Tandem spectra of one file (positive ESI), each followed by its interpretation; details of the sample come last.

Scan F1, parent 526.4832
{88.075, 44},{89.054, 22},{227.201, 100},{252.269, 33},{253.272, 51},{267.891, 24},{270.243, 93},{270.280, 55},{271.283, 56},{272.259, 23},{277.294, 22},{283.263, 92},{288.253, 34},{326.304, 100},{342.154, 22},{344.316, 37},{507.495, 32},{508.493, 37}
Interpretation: Best ion formula, uncertain: C32H64NO4+. Eluted at 13.2 min.

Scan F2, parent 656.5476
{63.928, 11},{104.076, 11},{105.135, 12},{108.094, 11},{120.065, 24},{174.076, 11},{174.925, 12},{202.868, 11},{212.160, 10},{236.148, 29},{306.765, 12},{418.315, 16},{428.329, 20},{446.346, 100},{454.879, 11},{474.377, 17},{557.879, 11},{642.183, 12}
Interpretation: Best ion formula, uncertain: C38H74NO7+. Eluted at 13.5 min.
Peak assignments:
- 120.065 C4H10NO3+
- 174.076 C7H12NO4+
- 236.148 C10H22NO5+
- 418.315 C22H44NO6+
- 446.346 C24H48NO6+
- 474.377 C26H52NO6+

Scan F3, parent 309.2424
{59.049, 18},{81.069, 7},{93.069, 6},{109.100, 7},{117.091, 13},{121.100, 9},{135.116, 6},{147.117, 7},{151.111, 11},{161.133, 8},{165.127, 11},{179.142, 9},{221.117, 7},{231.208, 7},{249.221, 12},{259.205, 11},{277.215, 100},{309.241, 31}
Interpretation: Tentatively the lipid FA 18:3;O methyl ester (C19H32O3, [M+H]+). Estimated probability 0.68. Eluted at 14.8 min.
Peak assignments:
- 59.049 C3H7O+
- 81.069 C6H9+
- 93.069 C7H9+
- 109.100 C8H13+
- 117.091 C6H13O2+
- 121.100 C9H13+
- 135.116 C10H15+
- 147.117 C11H15+
- 151.111 C10H15O+
- 165.127 C11H17O+
- 179.142 C12H19O+
- 249.221 C17H29O+
- 259.205 C18H27O+
- 277.215 C18H29O2+
- 309.241 C19H33O3+ precursor

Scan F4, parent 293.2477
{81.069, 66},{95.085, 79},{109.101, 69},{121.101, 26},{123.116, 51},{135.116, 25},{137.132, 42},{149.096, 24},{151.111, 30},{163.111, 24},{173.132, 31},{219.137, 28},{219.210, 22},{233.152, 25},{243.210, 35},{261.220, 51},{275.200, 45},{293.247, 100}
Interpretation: Tentatively the lipid FA 18:3 methyl ester (C19H32O2, [M+H]+). Estimated probability 0.51. Eluted at 15.1 min.
Peak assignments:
- 81.069 C6H9+
- 95.085 C7H11+
- 109.101 C8H13+
- 121.101 C9H13+
- 123.116 C9H15+
- 135.116 C10H15+
- 137.132 C10H17+
- 149.096 C10H13O+
- 151.111 C10H15O+
- 163.111 C11H15O+
- 219.210 C16H27+
- 243.210 C18H27+
- 261.220 C18H29O+
- 293.247 C19H33O2+ precursor

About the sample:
Source given for the study: environmental samples
Instrument: LTQ Orbitrap Elite
Run details: material: seawater or river water; extract: PPL solid-phase extraction; method: LC-MS/MS positive mode, LTQ Orbitrap Elite; latitude and longitude as deposited: 32.55 N, 117.08 W; site: Tijuana River; setting: river water (Tijuana River)
Title: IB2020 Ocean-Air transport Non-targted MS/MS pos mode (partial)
